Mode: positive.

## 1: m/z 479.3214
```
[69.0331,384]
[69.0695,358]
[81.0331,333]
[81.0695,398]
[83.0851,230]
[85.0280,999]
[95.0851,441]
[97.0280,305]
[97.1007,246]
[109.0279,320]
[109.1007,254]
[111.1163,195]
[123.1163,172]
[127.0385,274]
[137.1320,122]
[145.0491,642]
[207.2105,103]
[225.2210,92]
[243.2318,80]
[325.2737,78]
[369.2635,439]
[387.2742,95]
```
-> Likely formula C24H46O9 ([M+H]+, ion C24H47O9+). Retention time: 585 s.
Peak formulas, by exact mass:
- 387.2742: C21H39O6+ (C3H8O3 lost)
- 369.2635: C21H37O5+
- 325.2737: C20H37O3+
- 243.2318: C15H31O2+
- 225.2210: C15H29O+
- 207.2105: C15H27+
- 145.0491: C6H9O4+
- 137.1320: C10H17+
- 127.0385: C6H7O3+
- 123.1163: C9H15+
- 111.1163: C8H15+
- 109.1007: C8H13+
- 109.0279: C6H5O2+
- 97.1007: C7H13+
- 97.0280: C5H5O2+
- 95.0851: C7H11+
- 85.0280: C4H5O2+
- 83.0851: C6H11+
- 81.0695: C6H9+
- 81.0331: C5H5O+
- 69.0695: C5H9+
- 69.0331: C4H5O+

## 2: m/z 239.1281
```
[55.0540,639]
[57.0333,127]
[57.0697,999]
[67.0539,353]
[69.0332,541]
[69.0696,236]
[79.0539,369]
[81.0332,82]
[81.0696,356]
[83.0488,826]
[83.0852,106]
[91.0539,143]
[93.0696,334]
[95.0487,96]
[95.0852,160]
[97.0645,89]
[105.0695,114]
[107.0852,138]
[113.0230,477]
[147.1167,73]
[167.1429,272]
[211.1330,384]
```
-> Likely formula C13H18O4 ([M+H]+, ion C13H19O4+). Retention time: 577 s.
Peak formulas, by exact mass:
- 211.1330: C12H19O3+ (CO lost)
- 167.1429: C11H19O+ (C2O3 lost)
- 147.1167: C11H15+ (C2H4O4 lost)
- 113.0230: C5H5O3+
- 107.0852: C8H11+
- 105.0695: C8H9+
- 97.0645: C6H9O+
- 95.0852: C7H11+
- 95.0487: C6H7O+
- 93.0696: C7H9+
- 91.0539: C7H7+
- 83.0852: C6H11+
- 83.0488: C5H7O+
- 81.0696: C6H9+
- 81.0332: C5H5O+
- 79.0539: C6H7+
- 69.0696: C5H9+
- 69.0332: C4H5O+
- 67.0539: C5H7+
- 57.0697: C4H9+
- 57.0333: C3H5O+
- 55.0540: C4H7+

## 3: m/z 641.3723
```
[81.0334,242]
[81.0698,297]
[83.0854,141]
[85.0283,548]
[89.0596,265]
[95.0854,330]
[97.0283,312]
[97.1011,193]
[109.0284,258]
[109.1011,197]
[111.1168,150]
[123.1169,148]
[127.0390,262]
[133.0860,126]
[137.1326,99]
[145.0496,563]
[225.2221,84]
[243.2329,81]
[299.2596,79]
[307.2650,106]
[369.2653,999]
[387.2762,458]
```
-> Likely formula C30H56O14 ([M+H]+, ion C30H57O14+). Retention time: 584 s.
Peak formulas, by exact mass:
- 225.2221: C15H29O+
- 145.0496: C6H9O4+
- 137.1326: C10H17+
- 133.0860: C6H13O3+
- 127.0390: C6H7O3+
- 123.1169: C9H15+
- 111.1168: C8H15+
- 109.1011: C8H13+
- 109.0284: C6H5O2+
- 97.1011: C7H13+
- 97.0283: C5H5O2+
- 95.0854: C7H11+
- 89.0596: C4H9O2+
- 85.0283: C4H5O2+
- 83.0854: C6H11+
- 81.0698: C6H9+
- 81.0334: C5H5O+

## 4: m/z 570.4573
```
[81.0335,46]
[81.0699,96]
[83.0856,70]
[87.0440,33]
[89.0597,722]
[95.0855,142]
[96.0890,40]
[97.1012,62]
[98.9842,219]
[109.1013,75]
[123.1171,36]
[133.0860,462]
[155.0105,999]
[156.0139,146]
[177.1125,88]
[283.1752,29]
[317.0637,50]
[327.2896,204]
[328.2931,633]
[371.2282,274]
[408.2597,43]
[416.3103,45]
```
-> Composition C29H64NO9+; not identified further. A better scan would help confirm this. Retention time: 581 s.

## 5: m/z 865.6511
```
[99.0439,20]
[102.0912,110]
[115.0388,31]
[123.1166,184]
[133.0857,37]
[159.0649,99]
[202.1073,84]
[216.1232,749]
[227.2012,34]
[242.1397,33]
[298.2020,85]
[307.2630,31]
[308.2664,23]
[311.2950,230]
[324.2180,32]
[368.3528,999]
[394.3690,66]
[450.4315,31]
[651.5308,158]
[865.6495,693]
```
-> Low-mass fragments fit 123.1166 C9H15+, 102.0912 C5H12NO+. Retention time: 589 s.

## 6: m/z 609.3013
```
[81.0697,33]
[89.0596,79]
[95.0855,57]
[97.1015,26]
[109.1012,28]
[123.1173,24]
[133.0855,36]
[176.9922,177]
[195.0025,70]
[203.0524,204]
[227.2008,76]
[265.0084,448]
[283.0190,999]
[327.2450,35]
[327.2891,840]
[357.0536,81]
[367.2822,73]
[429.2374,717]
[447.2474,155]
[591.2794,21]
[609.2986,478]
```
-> Likely formula C26H51O12P ([M+Na]+, ion C26H51NaO12P+). Likely class: Glycerophospholipids. Retention time: 580 s.
Peak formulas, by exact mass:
- 609.2986: C26H51NaO12P+ (precursor)
- 447.2474: C20H41NaO7P+
- 429.2374: C20H39NaO6P+
- 367.2822: C20H40NaO4+
- 327.2891: C20H39O3+
- 283.0190: C6H13NaO9P+
- 265.0084: C6H11NaO8P+
- 227.2008: C14H27O2+
- 203.0524: C6H12NaO6+
- 195.0025: C3H9NaO6P+
- 176.9922: C3H7NaO5P+
- 95.0855: C7H11+
- 89.0596: C4H9O2+

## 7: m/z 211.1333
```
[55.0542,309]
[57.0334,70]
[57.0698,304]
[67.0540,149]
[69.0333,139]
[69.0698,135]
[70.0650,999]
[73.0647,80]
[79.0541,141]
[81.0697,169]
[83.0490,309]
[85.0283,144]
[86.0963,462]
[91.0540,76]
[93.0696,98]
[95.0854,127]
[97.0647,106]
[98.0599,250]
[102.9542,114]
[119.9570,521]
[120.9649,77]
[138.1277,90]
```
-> Low-mass fragments fit 138.1277 C9H16N+, 97.0647 C6H9O+, 95.0854 C7H11+, 93.0696 C7H9+, 91.0540 C7H7+, 86.0963 C5H12N+, 85.0283 C4H5O2+, 83.0490 C5H7O+, 81.0697 C6H9+, 79.0541 C6H7+, 73.0647 C4H9O+, 69.0698 C5H9+, 69.0333 C4H5O+, 67.0540 C5H7+, 57.0698 C4H9+, 57.0334 C3H5O+, 55.0542 C4H7+. Retention time: 578 s.

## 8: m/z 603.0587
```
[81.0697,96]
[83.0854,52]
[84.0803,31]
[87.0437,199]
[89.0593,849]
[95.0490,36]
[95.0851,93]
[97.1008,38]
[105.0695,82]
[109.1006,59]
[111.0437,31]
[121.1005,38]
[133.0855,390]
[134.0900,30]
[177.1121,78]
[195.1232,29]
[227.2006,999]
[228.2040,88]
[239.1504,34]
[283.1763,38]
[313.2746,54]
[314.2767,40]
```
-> Low-mass fragments fit 109.1006 C8H13+, 105.0695 C8H9+, 95.0851 C7H11+, 89.0593 C4H9O2+, 87.0437 C4H7O2+, 83.0854 C6H11+, 81.0697 C6H9+. Retention time: 597 s.

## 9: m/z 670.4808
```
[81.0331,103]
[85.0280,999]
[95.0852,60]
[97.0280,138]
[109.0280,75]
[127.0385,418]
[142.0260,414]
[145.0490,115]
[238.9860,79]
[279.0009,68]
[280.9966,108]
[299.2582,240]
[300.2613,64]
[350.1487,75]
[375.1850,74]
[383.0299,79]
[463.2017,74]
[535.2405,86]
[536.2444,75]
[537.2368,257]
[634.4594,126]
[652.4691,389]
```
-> Neutral losses: H2O to 652.4691, 2 H2O to 634.4594. Low-mass fragments fit 95.0852 C7H11+, 85.0280 C4H5O2+. Tentative formulas, best first: C39H64N3O6+ 0.43. Retention time: 592 s.

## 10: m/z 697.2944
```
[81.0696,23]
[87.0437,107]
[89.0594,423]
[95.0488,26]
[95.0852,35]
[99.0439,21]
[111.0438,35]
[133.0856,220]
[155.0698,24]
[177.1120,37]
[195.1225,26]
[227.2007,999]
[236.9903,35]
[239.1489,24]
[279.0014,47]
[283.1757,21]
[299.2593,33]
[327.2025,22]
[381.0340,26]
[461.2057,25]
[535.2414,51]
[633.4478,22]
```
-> Low-mass fragments fit 133.0856 C6H13O3+, 89.0594 C4H9O2+, 87.0437 C4H7O2+. Tentative formulas, best first: C31H45N4O14+ 0.09. Retention time: 593 s.

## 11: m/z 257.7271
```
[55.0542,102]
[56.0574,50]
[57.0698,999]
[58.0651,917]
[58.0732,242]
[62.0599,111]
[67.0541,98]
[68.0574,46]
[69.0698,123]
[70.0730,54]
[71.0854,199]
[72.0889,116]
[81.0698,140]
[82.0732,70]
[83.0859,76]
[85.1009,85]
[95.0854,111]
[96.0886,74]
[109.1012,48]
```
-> Low-mass fragments fit 57.0698 C4H9+, 55.0542 C4H7+. Retention time: 584 s.

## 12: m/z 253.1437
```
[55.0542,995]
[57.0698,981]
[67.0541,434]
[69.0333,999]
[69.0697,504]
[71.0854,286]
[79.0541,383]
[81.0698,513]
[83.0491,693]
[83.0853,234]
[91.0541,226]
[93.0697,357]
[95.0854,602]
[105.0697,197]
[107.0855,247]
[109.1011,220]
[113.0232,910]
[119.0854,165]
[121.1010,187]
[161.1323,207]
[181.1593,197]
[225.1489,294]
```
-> Likely formula C14H20O4 ([M+H]+, ion C14H21O4+). Retention time: 595 s.
Peak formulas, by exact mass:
- 225.1489: C13H21O3+ (CO lost)
- 181.1593: C12H21O+ (C2O3 lost)
- 161.1323: C12H17+ (C2H4O4 lost)
- 121.1010: C9H13+
- 119.0854: C9H11+
- 113.0232: C5H5O3+
- 109.1011: C8H13+
- 107.0855: C8H11+
- 105.0697: C8H9+
- 95.0854: C7H11+
- 93.0697: C7H9+
- 91.0541: C7H7+
- 83.0853: C6H11+
- 83.0491: C5H7O+
- 81.0698: C6H9+
- 79.0541: C6H7+
- 71.0854: C5H11+
- 69.0697: C5H9+
- 69.0333: C4H5O+
- 67.0541: C5H7+
- 57.0698: C4H9+
- 55.0542: C4H7+

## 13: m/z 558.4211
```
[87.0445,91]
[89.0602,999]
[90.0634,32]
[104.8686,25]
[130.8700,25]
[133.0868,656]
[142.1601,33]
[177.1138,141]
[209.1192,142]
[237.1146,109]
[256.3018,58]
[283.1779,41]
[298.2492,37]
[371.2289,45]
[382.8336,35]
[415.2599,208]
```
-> Best ion formula, uncertain: C27H60NO10+. This ion alone may not settle the call. Retention time: 582 s.
Peak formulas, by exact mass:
- 371.2289: C16H35O9+
- 209.1192: C15H15N+•
- 177.1138: C11H15NO+•
- 133.0868: C6H13O3+
- 89.0602: C4H9O2+
- 87.0445: C4H7O2+

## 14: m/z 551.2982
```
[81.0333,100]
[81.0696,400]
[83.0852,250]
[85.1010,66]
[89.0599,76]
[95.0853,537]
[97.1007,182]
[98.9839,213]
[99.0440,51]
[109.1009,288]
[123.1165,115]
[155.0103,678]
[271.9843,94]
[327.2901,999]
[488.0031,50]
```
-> Tentatively the lipid LPI 17:0 (C26H51O12P, [M+H-2H2O]+). Retention time: 580 s.
Peak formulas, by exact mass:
- 327.2901: C20H39O3+
- 155.0103: C3H8O5P+
- 123.1165: C9H15+
- 109.1009: C8H13+
- 99.0440: C5H7O2+
- 98.9839: H4O4P+
- 97.1007: C7H13+
- 95.0853: C7H11+
- 89.0599: C4H9O2+
- 85.1010: C6H13+
- 83.0852: C6H11+
- 81.0696: C6H9+
- 81.0333: C5H5O+

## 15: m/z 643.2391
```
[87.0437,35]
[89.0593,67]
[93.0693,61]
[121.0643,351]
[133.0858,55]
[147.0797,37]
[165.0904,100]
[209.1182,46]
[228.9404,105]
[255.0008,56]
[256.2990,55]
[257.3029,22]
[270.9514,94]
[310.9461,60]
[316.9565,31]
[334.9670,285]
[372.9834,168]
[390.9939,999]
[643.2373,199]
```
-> Best ion formula, uncertain: C33H39O13+. The call may need more than this one scan. Retention time: 582 s.
Peak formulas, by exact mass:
- 643.2373: C33H39O13+ (precursor)
- 165.0904: C10H13O2+
- 133.0858: C6H13O3+
- 121.0643: C8H9O+
- 93.0693: C7H9+
- 89.0593: C4H9O2+

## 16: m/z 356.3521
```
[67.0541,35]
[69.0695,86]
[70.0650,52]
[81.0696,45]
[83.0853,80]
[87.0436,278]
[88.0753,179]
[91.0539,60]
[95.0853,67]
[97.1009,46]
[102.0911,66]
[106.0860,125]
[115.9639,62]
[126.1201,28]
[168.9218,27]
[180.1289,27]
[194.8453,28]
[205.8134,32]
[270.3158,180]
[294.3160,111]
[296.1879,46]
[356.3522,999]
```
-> Best ion formula, uncertain: C22H46NO2+. Retention time: 581 s.
Structure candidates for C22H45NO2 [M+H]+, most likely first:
- n-oleyldiethanolamine, CCCCCCCCC=CCCCCCCCCN(CCO)CCO 52%
- not listed 48%
Peak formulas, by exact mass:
- 356.3522: C22H46NO2+ (precursor)
- 294.3160: C20H40N+ (C2H6O2 lost)
- 270.3158: C18H40N+ (C4H6O2 lost)
- 106.0860: C4H12NO2+
- 102.0911: C5H12NO+
- 97.1009: C7H13+
- 95.0853: C7H11+
- 91.0539: C7H7+
- 88.0753: C4H10NO+
- 87.0436: C4H7O2+
- 83.0853: C6H11+
- 81.0696: C6H9+
- 70.0650: C4H8N+
- 69.0695: C5H9+
- 67.0541: C5H7+

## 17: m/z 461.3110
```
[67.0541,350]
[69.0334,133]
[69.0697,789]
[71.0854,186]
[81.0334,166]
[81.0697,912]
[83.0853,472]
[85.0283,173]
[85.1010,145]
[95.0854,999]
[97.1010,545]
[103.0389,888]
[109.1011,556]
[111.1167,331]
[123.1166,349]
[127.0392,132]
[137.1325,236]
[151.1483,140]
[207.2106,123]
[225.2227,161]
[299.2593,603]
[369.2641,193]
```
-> Best ion formula, uncertain: C24H45O8+. This ion alone may not settle the call. Retention time: 586 s.
Peak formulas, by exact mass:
- 369.2641: C21H37O5+ (C3H8O3 lost)
- 207.2106: C15H27+
- 151.1483: C11H19+
- 137.1325: C10H17+
- 127.0392: C6H7O3+
- 123.1166: C9H15+
- 111.1167: C8H15+
- 109.1011: C8H13+
- 103.0389: C4H7O3+
- 97.1010: C7H13+
- 95.0854: C7H11+
- 85.1010: C6H13+
- 85.0283: C4H5O2+
- 83.0853: C6H11+
- 81.0697: C6H9+
- 81.0334: C5H5O+
- 71.0854: C5H11+
- 69.0697: C5H9+
- 69.0334: C4H5O+
- 67.0541: C5H7+

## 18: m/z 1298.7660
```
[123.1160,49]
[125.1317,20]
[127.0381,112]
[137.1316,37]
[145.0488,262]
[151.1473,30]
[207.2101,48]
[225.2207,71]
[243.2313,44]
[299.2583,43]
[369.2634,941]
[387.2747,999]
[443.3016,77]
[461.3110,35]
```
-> Best ion formula, uncertain: C60H116NO28+. This ion alone may not settle the call. Retention time: 585 s.
Peak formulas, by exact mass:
- 443.3016: C24H43O7+
- 387.2747: C21H39O6+
- 369.2634: C21H37O5+
- 299.2583: C18H35O3+
- 243.2313: C15H31O2+
- 225.2207: C15H29O+
- 207.2101: C15H27+
- 145.0488: C6H9O4+
- 127.0381: C6H7O3+
- 123.1160: C9H15+

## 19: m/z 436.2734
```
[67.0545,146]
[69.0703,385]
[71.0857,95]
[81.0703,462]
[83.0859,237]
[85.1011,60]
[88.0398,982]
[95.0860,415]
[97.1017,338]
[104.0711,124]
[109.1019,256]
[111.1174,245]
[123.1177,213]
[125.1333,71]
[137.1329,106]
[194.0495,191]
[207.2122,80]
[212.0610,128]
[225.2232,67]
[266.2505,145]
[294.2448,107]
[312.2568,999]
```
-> Likely formula C21H41NO6S ([M+H]+, ion C21H42NO6S+). Likely class: Carboxylic acids and derivatives. Retention time: 583 s.
Structure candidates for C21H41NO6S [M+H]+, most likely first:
- 2-(octadecanoylamino)-3-sulfopropanoic acid, CCCCCCCCCCCCCCCCCC(=O)NC(CS(=O)(=O)O)C(=O)O 9%
- CCCCCCCCCCCCCCC(=O)NC(CSOCC(O)CO)C(=O)O (in silico) 3%
- not listed 88%
Peak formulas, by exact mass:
- 137.1329: C10H17+
- 125.1333: C9H17+
- 123.1177: C9H15+
- 111.1174: C8H15+
- 109.1019: C8H13+
- 104.0711: C4H10NO2+
- 97.1017: C7H13+
- 95.0860: C7H11+
- 88.0398: C3H6NO2+
- 85.1011: C6H13+
- 83.0859: C6H11+
- 81.0703: C6H9+
- 71.0857: C5H11+
- 69.0703: C5H9+
- 67.0545: C5H7+

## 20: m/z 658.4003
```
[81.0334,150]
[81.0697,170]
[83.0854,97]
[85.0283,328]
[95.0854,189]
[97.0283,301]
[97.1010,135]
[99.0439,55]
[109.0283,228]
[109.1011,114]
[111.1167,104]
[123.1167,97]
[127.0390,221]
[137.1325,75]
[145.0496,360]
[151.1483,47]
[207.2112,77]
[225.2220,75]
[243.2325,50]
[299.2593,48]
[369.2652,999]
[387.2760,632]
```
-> Best ion formula, uncertain: C30H60NO14+. Retention time: 585 s.
Peak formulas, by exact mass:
- 243.2325: C15H31O2+
- 225.2220: C15H29O+
- 207.2112: C15H27+
- 151.1483: C11H19+
- 145.0496: C6H9O4+
- 137.1325: C10H17+
- 127.0390: C6H7O3+
- 123.1167: C9H15+
- 111.1167: C8H15+
- 109.1011: C8H13+
- 109.0283: C6H5O2+
- 99.0439: C5H7O2+
- 97.1010: C7H13+
- 97.0283: C5H5O2+
- 95.0854: C7H11+
- 85.0283: C4H5O2+
- 83.0854: C6H11+
- 81.0697: C6H9+
- 81.0334: C5H5O+

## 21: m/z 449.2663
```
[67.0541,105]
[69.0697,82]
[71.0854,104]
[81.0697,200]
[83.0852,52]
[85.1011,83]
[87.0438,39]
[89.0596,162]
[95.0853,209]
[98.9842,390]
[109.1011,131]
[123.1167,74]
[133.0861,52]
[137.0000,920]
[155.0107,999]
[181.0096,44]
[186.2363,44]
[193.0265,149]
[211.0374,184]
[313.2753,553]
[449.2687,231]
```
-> Best ion formula, uncertain: C22H42O7P+. This ion alone may not settle the call. Retention time: 596 s.
Peak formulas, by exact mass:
- 449.2687: C22H42O7P+ (precursor)
- 211.0374: C6H12O6P+
- 193.0265: C6H10O5P+
- 155.0107: C3H8O5P+
- 137.0000: C3H6O4P+
- 133.0861: C6H13O3+
- 123.1167: C9H15+
- 109.1011: C8H13+
- 98.9842: H4O4P+
- 95.0853: C7H11+
- 89.0596: C4H9O2+
- 85.1011: C6H13+
- 83.0852: C6H11+
- 81.0697: C6H9+
- 71.0854: C5H11+
- 69.0697: C5H9+
- 67.0541: C5H7+

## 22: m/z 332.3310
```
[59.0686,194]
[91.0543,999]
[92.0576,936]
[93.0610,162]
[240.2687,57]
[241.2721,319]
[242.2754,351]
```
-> Benzyl-dimethyl-tetradecylammonium, CCCCCCCCCCCCCC[N+](C)(C)Cc1ccccc1 or a close isomer (C23H42N, [M]+). Some main peaks are unassigned, so the spectrum may be mixed. Retention time: 584 s.

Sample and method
Organism or sample type: Streptomyces coelicolor
Acquired on: Orbitrap ID-X
Extract: butanol
Method: Orbitrap ID-X LC-MS/MS
Title: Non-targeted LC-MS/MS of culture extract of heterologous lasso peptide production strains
